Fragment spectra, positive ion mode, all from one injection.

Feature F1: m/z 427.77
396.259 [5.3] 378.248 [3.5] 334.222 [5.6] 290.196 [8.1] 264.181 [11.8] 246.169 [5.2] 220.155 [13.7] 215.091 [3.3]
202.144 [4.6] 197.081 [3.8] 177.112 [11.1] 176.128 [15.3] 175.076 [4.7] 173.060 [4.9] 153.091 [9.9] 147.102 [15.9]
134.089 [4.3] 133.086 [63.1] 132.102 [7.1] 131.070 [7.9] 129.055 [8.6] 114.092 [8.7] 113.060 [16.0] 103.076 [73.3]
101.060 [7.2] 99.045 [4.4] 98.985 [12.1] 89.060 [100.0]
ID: Fragments with one fitting formula: 129.055 C6H9O3+, 114.092 C6H12NO+, 113.060 C6H9O2+, 103.076 C5H11O2+, 101.060 C5H9O2+, 89.060 C4H9O2+. Possible markers: 89.060 (polyethylene glycol unit). Formula: undetermined. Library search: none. Eluted at 263 s.

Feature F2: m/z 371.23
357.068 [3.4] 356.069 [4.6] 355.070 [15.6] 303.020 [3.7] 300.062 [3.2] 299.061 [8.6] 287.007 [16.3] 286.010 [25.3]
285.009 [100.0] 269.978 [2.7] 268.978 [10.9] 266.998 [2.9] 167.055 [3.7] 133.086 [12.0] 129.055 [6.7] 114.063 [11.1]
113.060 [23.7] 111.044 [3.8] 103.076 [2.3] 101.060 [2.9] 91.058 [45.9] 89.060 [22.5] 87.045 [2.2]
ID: Likely siloxane background ion. Estimated probability 0.95. Eluted at 263 s.

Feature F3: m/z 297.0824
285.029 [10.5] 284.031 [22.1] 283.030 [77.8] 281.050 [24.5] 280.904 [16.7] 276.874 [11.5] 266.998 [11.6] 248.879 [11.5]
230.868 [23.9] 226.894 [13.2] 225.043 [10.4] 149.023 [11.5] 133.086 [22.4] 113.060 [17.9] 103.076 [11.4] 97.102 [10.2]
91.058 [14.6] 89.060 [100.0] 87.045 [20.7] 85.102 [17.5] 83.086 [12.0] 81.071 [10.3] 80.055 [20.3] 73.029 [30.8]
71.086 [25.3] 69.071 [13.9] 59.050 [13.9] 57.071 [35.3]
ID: Fragments with one fitting formula: 103.076 C5H11O2+, 89.060 C4H9O2+, 87.045 C4H7O2+, 85.102 C6H13+, 83.086 C6H11+, 81.071 C6H9+, 73.029 C3H5O2+, 71.086 C5H11+, 69.071 C5H9+, 59.050 C3H7O+. Possible markers: 89.060 (polyethylene glycol unit). Formula: undetermined. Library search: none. Eluted at 264 s.

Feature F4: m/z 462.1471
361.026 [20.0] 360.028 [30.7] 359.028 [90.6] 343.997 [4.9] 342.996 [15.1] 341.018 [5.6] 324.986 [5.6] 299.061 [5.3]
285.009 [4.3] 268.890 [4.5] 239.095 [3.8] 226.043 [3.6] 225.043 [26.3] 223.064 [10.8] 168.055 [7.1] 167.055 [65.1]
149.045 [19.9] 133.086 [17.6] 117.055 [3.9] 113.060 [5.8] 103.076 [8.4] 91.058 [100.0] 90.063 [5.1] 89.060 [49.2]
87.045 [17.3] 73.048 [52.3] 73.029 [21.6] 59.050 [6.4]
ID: Likely siloxane background ion. Estimated probability 0.95. Eluted at 264 s.

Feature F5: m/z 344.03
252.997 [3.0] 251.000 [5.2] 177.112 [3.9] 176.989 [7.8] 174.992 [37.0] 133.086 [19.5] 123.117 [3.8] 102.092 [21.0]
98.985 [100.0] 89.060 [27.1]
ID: Fragments with one fitting formula: 102.092 C5H12NO+, 89.060 C4H9O2+. Possible markers: 89.060 (polyethylene glycol unit). Formula: undetermined. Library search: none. Eluted at 264 s.

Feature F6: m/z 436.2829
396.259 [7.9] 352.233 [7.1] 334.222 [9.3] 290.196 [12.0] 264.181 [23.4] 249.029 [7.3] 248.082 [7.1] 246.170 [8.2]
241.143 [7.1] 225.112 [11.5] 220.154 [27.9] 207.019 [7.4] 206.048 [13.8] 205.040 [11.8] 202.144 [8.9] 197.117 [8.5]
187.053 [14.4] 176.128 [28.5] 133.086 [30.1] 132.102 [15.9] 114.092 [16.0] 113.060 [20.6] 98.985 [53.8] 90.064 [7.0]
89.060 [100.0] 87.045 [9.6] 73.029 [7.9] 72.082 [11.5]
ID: Fragments with one fitting formula: 114.092 C6H12NO+, 113.060 C6H9O2+, 89.060 C4H9O2+, 87.045 C4H7O2+, 73.029 C3H5O2+, 72.082 C4H10N+. Possible markers: 89.060 (polyethylene glycol unit). Formula: undetermined. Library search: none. Eluted at 264 s.

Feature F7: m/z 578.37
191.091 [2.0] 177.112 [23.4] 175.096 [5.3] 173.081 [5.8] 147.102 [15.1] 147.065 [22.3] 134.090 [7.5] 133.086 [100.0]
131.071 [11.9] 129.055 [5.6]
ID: Fragments with one fitting formula: 131.071 C6H11O3+, 129.055 C6H9O3+. Formula: undetermined. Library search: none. Eluted at 264 s.

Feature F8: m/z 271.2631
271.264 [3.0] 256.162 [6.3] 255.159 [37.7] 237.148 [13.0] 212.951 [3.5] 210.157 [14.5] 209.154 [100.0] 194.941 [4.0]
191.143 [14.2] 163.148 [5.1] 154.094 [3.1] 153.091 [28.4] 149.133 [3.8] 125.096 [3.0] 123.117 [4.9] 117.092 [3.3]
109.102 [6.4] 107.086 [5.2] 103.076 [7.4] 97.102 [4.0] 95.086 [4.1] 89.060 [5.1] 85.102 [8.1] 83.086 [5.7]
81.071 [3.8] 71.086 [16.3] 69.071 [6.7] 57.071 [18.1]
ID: Fragments with one fitting formula: 103.076 C5H11O2+, 89.060 C4H9O2+, 85.102 C6H13+, 83.086 C6H11+, 71.086 C5H11+, 69.071 C5H9+, 57.071 C4H9+. Formula: undetermined. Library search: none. Eluted at 265 s.

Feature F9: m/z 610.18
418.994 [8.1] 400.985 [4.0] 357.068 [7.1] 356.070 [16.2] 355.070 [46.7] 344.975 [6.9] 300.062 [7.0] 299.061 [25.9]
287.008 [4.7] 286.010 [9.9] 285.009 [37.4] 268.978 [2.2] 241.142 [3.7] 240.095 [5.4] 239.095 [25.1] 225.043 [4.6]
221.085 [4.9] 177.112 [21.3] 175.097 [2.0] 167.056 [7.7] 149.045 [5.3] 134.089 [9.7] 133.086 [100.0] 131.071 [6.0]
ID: Fragments with one fitting formula: 149.045 C5H9O5+, 131.071 C6H11O3+. Formula: undetermined. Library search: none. Eluted at 265 s.

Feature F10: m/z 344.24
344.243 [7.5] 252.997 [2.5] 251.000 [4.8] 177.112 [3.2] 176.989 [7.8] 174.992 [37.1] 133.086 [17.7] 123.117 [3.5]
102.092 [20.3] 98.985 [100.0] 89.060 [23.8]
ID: Fragments with one fitting formula: 102.092 C5H12NO+, 89.060 C4H9O2+. Possible markers: 89.060 (polyethylene glycol unit). Formula: undetermined. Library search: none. Eluted at 266 s.

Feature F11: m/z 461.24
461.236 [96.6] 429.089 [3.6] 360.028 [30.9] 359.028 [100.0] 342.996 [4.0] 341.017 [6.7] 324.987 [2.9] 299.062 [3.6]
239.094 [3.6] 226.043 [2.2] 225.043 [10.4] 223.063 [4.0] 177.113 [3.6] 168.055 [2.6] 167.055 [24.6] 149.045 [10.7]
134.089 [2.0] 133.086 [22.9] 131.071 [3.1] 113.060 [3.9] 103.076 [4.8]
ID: Likely siloxane background ion. Estimated probability 0.95. Eluted at 266 s.

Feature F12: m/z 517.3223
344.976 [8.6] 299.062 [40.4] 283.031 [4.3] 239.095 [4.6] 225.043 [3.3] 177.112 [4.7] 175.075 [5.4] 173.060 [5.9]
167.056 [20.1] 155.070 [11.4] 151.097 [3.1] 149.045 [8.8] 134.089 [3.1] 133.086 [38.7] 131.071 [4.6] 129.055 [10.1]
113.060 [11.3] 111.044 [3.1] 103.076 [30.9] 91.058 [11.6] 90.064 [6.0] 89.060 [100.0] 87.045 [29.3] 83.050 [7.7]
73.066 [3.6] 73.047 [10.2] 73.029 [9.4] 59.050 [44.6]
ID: Fragments with one fitting formula: 113.060 C6H9O2+, 103.076 C5H11O2+, 89.060 C4H9O2+, 87.045 C4H7O2+, 83.050 C5H7O+, 73.029 C3H5O2+, 59.050 C3H7O+. Possible markers: 89.060 (polyethylene glycol unit). Formula: undetermined. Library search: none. Eluted at 267 s.

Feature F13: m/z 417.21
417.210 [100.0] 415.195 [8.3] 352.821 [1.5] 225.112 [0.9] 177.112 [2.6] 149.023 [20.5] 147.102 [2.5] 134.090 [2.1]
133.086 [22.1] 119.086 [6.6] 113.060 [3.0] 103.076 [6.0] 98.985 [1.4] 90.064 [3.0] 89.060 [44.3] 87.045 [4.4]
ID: Fragments with one fitting formula: 119.086 C9H11+, 113.060 C6H9O2+, 103.076 C5H11O2+, 89.060 C4H9O2+, 87.045 C4H7O2+. Possible markers: 89.060 (polyethylene glycol unit). Formula: undetermined. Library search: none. Eluted at 267 s.

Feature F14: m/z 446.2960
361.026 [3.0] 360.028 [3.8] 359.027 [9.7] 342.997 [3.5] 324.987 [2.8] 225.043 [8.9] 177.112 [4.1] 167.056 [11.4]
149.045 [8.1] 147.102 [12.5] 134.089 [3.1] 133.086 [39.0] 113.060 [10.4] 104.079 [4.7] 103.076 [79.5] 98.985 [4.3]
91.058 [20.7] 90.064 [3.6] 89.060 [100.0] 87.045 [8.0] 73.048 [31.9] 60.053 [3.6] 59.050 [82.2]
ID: Fragments with one fitting formula: 149.045 C5H9O5+, 113.060 C6H9O2+, 103.076 C5H11O2+, 89.060 C4H9O2+, 87.045 C4H7O2+, 59.050 C3H7O+. Possible markers: 89.060 (polyethylene glycol unit). Formula: undetermined. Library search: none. Eluted at 268 s.

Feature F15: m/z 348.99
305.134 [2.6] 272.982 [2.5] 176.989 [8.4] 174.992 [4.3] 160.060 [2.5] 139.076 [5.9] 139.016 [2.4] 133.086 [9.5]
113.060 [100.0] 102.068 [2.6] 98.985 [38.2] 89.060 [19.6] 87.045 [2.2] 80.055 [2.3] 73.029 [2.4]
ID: Fragments with one fitting formula: 113.060 C6H9O2+, 89.060 C4H9O2+. Possible markers: 89.060 (polyethylene glycol unit). Formula: undetermined. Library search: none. Eluted at 268 s.

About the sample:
Organism or sample type: Theonella swinhoei
Acquired on: Q Exactive
Preparation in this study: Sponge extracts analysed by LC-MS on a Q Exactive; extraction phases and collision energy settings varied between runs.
Dataset: Theonella swinhoei (white chemotype)
Accession: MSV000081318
